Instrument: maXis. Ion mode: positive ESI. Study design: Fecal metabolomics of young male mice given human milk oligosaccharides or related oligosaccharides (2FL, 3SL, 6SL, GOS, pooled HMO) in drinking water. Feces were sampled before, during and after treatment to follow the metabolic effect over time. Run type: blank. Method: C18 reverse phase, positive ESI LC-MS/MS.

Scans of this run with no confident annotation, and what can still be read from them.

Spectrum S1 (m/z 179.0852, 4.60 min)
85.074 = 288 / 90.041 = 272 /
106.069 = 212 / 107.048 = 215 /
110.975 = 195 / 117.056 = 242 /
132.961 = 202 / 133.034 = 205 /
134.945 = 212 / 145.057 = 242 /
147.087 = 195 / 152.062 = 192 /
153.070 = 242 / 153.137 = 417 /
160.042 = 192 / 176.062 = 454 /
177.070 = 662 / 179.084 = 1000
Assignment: Ion formula probably C14H11+.

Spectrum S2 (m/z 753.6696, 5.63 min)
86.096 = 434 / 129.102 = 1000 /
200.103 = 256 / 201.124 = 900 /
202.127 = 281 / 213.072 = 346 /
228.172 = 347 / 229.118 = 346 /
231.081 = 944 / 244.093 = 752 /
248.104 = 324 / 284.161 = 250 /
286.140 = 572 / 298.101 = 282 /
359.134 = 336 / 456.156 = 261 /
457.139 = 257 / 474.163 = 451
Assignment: Low-mass fragments fit 86.096 C5H12N+. No confident formula. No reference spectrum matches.

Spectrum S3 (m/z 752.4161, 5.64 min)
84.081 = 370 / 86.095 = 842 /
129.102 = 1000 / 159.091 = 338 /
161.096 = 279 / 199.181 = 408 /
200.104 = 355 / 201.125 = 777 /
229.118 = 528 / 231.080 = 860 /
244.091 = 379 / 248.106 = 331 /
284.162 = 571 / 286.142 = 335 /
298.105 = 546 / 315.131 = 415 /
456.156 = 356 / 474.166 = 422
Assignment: Low-mass fragments fit 86.095 C5H12N+, 84.081 C5H10N+. No confident formula. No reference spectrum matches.

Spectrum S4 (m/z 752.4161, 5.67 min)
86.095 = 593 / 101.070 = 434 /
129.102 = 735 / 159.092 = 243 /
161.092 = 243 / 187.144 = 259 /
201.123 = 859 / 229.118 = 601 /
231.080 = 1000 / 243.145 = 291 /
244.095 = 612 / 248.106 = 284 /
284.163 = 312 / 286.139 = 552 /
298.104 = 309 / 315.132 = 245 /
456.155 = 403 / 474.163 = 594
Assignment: Low-mass fragments fit 101.070 C4H9N2O+, 86.095 C5H12N+. No confident formula. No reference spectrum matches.

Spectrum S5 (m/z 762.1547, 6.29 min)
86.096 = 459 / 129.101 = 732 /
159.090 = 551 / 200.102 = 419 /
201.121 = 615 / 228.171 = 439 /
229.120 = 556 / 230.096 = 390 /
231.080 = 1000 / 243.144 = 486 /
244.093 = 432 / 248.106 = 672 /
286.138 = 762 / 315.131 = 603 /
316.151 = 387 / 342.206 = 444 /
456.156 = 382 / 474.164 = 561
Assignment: Low-mass fragments fit 86.096 C5H12N+. No confident formula. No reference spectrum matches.

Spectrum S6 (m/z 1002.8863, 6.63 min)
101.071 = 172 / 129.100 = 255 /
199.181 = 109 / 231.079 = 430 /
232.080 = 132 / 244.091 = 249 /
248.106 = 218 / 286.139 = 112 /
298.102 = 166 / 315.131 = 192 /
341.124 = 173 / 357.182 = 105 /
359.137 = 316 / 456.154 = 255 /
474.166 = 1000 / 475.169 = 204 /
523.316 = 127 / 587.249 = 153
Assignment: Low-mass fragments fit 101.071 C4H9N2O+. No confident formula. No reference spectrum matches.

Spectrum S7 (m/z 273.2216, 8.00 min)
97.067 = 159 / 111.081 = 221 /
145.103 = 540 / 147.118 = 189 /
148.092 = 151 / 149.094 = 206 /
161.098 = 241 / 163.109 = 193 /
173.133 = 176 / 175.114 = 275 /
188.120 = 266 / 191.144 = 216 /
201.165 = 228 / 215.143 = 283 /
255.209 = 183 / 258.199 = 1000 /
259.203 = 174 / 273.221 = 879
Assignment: The ion is C19H29O+.

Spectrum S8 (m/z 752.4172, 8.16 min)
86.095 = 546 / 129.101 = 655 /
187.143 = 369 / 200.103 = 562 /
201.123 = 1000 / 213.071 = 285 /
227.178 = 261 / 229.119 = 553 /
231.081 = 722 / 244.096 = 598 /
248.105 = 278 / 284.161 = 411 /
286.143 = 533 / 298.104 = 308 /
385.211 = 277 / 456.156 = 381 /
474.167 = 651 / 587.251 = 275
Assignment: Low-mass fragments fit 86.095 C5H12N+. No confident formula. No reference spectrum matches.

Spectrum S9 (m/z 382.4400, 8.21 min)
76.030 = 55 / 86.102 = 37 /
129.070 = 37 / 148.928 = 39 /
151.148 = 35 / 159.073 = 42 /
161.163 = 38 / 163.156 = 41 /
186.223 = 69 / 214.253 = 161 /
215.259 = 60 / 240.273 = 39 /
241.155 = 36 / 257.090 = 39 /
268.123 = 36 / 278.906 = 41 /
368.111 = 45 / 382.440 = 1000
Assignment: Ion formula probably C26H56N+.

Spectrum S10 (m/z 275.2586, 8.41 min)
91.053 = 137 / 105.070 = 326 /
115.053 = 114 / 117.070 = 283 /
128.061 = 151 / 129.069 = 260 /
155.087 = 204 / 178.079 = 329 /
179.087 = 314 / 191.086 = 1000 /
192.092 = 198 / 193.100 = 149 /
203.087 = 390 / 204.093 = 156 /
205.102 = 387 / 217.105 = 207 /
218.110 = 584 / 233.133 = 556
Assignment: No confident formula. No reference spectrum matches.

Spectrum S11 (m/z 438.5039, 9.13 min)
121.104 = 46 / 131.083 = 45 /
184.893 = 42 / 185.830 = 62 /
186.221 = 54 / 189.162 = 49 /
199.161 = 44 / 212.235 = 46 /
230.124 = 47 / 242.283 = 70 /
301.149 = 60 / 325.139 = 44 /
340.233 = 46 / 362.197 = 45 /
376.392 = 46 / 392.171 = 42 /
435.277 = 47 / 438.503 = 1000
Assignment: Ion formula probably C30H64N+.

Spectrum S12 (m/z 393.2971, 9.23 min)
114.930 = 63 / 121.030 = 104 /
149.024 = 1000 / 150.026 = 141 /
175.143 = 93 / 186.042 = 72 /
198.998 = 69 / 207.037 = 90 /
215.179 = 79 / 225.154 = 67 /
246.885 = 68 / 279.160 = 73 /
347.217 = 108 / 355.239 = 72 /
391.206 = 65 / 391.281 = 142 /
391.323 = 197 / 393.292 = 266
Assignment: No confident formula. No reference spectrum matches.

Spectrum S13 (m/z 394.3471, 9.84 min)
106.065 = 8 = C7H8N+ / 134.097 = 192 = C9H12N+ /
135.100 = 24 / 322.253 = 27 = C23H32N+ (*C(C)(C)c1ccc(Nc2ccc(C(C)(C)CC(C)(C)C)cc2)cc1) /
323.259 = 50 / 355.250 = 10 /
394.347 = 1000 = precursor
Assignment: [M+H]+ of C28H43N, probably DODPA, CC(C)(C)CC(C)(C)c1ccc(Nc2ccc(C(C)(C)CC(C)(C)C)cc2)cc1. Class: Benzene and substituted derivatives. Confidence 0.71.
Chance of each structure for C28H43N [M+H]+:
DODPA, CC(C)(C)CC(C)(C)c1ccc(Nc2ccc(C(C)(C)CC(C)(C)C)cc2)cc1: 0.71
CCCCCC(C)(C)c1ccc(Nc2ccc(C(C)(C)CCCCC)cc2)cc1: 0.12
CCC(C)(C)C(C)(C)c1ccc(Nc2ccc(C(C)(C)C(C)(C)CC)cc2)cc1: 0.04
not listed: 0.13

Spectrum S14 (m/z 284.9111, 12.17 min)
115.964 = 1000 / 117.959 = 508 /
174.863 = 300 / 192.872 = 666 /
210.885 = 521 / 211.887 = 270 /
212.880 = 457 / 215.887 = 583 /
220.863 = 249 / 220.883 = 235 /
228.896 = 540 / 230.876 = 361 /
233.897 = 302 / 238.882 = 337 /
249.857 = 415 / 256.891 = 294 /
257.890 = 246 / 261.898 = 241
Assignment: Reads as inorganic or metal-containing ion. A better scan would help confirm this. Confidence 0.78.

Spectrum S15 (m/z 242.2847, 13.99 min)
86.095 = 62 = C5H12N+ / 87.976 = 73 /
100.113 = 434 = C6H14N+ / 101.116 = 61 /
108.071 = 57 / 126.126 = 62 /
128.143 = 98 = C8H18N+ / 130.156 = 260 /
137.109 = 55 / 142.159 = 1000 = C9H20N+ /
143.161 = 129 / 184.205 = 540 = C12H26N+ (C4H10 lost) /
185.206 = 84 / 186.222 = 336 = C12H28N+ (C4H8 lost) /
187.228 = 124 / 198.226 = 102 /
223.101 = 59 / 242.285 = 864 = precursor
Assignment: The ion is C16H36N+. Class: Organonitrogen compounds. A better scan would help confirm this. Confidence 0.98.
